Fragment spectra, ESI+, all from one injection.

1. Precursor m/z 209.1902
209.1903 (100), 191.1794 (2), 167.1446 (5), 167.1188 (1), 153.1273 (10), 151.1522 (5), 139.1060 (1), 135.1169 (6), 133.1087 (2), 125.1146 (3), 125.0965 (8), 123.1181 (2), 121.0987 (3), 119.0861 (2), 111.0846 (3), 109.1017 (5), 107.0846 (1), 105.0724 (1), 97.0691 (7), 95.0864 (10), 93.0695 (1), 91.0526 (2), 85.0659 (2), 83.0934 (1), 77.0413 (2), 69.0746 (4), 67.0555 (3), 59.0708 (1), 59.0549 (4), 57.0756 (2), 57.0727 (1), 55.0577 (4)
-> The ion is C14H25O+. RT 0.9 min.

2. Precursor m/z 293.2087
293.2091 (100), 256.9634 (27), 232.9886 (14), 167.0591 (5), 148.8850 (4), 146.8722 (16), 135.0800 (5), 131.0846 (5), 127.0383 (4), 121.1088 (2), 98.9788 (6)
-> Tentative composition C16H30NaO3+. This ion alone may not settle the call. RT 0.9 min.

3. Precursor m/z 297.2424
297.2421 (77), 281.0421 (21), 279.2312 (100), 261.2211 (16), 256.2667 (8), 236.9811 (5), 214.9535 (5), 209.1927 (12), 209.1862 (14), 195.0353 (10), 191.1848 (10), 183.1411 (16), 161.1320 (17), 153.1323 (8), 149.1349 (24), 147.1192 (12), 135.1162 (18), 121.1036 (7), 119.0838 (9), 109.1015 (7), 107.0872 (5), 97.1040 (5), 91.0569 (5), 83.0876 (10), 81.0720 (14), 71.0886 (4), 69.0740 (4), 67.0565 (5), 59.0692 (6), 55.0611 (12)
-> The ion is C18H33O3+. RT 0.9 min.

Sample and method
Species named by the depositors: Homo sapiens/Rattus norvegicus
This injection: method: QTOF positive mode
Title: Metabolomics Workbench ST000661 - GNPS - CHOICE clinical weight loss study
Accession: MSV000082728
